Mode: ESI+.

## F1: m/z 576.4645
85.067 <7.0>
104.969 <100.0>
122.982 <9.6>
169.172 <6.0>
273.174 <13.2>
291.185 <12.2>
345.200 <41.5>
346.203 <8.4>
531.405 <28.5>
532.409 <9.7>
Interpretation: Mass differences fit C2H7N to 531.405. By mass alone: 169.172 C10H21N2+. Elutes at 536 s.

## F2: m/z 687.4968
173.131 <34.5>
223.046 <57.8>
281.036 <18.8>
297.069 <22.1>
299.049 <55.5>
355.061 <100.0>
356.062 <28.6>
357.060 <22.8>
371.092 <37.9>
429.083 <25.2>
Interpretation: Candidate ion formulas, none certain: C38H72O8P+ (score 0.20, explains 80%). Elutes at 544 s.

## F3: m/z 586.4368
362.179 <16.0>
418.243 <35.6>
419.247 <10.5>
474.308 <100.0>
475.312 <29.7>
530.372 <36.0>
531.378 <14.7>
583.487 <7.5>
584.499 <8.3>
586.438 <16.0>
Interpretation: Candidate ion formulas, none certain: C32H60NO8+ (score 0.13, explains 82%). Mass differences fit C4H8 to 530.372. Elutes at 574 s.

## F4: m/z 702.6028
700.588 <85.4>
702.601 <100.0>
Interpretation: Candidate ion formulas, none certain: C44H80NO5+ (score 0.33, explains 95%). Elutes at 589 s.

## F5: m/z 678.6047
113.066 <9.7>
148.087 <20.5>
247.189 <10.3> = C13H27O4+
258.207 <8.5> = C14H28NO3+
264.217 <9.5> = C13H30NO4+
276.218 <100.0> = C14H30NO4+
277.221 <20.6>
384.375 <9.0>
642.583 <8.1> = C42H76NO3+
660.594 <15.1> = C42H78NO4+
Interpretation: Tentatively the lipid Cer 42:3;O4 (C42H79NO5, [M+H]+). (p = 0.50). Elutes at 591 s.

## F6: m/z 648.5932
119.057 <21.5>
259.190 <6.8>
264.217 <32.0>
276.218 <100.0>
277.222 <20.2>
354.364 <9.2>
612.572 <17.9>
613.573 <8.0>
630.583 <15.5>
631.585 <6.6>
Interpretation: Mass differences fit H2O to 630.583, 2 H2O to 612.572. Elutes at 600 s.

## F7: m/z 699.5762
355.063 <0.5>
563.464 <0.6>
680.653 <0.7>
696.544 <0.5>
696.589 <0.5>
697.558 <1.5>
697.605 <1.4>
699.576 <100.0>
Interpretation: Likely inorganic or metal-containing ion. (p = 0.80). Elutes at 611 s.

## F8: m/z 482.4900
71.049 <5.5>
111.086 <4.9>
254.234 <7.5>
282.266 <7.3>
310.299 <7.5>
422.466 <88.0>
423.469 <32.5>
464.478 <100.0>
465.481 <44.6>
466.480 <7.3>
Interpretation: Mass differences fit H2O to 464.478, C2H4O2 to 422.466. Elutes at 633 s.

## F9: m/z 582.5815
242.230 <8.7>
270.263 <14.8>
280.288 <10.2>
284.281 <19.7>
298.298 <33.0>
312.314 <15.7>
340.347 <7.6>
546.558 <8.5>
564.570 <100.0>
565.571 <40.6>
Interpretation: Likely the lipid Cer 37:0;O2 (C37H75NO3, [M+H]+). Some main peaks are unassigned, so the spectrum may be mixed. Elutes at 677 s.

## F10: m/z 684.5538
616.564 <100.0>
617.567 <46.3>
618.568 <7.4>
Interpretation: Likely inorganic or metal-containing ion. (p = 0.80). Elutes at 682 s.

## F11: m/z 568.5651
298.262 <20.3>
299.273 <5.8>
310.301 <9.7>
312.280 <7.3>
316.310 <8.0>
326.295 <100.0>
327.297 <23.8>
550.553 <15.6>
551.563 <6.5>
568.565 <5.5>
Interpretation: Candidate ion formulas, none certain: C36H74NO3+ (score 0.43, explains 28%). Mass differences fit H2O to 550.553. Elutes at 690 s.

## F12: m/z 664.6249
250.237 <19.4>
262.238 <100.0> = C14H32NO3+
263.241 <20.2>
280.248 <14.9>
281.254 <4.9>
384.373 <3.3>
616.601 <3.4>
628.602 <11.5> = C42H78NO2+
629.607 <6.9>
646.611 <5.2> = C42H80NO3+
Interpretation: Tentatively the lipid Cer 42:2;O3 (C42H81NO4, [M+H]+). (p = 0.62). Elutes at 709 s.

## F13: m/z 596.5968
256.247 <30.7>
284.279 <17.0>
294.305 <8.9>
312.314 <13.3>
322.335 <9.8>
340.346 <20.6>
350.366 <10.4>
368.376 <9.8>
578.586 <100.0> = C38H76NO2+
579.590 <42.7>
Interpretation: Likely formula C38H77NO3 ([M+H]+, ion C38H78NO3+). Likely class: Sphingolipids. A better scan would help confirm this. (p = 0.87). Elutes at 712 s.

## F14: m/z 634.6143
250.237 <11.6>
262.238 <100.0> = C14H32NO3+
263.242 <20.4>
264.250 <4.6>
276.257 <4.7>
280.251 <17.8>
294.268 <3.0>
616.603 <7.6> = C41H78NO2+
617.606 <3.1>
Interpretation: Best ion formula, uncertain: C41H80NO3+. (p = 0.65). Elutes at 717 s.

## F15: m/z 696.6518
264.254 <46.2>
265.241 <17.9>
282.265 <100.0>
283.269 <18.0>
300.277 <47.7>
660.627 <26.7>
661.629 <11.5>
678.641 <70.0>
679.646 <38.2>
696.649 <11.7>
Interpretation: Best ion formula, uncertain: C43H86NO5+. Some main peaks are unassigned, so the spectrum may be mixed. Elutes at 726 s.

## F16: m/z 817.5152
230.976 <5.2>
353.256 <18.3> = C17H37O7+
579.280 <12.1> = C30H43O11+
589.481 <18.2>
590.483 <6.5>
591.496 <100.0>
592.498 <42.8>
593.500 <7.4>
815.496 <4.7>
817.515 <23.8> = C46H73O12+ precursor
Interpretation: Best ion formula, uncertain: C46H73O12+. Likely class: Steroids and steroid derivatives. Another ion of the same compound would help confirm this. (p = 0.83). Elutes at 728 s.

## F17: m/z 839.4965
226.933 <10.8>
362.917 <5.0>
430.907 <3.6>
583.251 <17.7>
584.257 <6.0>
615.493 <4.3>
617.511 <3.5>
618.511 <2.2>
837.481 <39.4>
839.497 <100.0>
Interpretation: Best ion formula, uncertain: C46H72NaO12+. Elutes at 731 s.

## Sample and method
Organism: Cyanobacteria
Instrument: maXis
Study design: Cyanobacteria crude extracts and solid-phase extraction (SPE) fractions were analysed by LC-MS/MS for molecular networking. The runs include extracts, fractions, pooled QC and methanol blanks, with no designed comparison between conditions.
Method: C18 reversed phase, ESI, maXis Q-TOF
Data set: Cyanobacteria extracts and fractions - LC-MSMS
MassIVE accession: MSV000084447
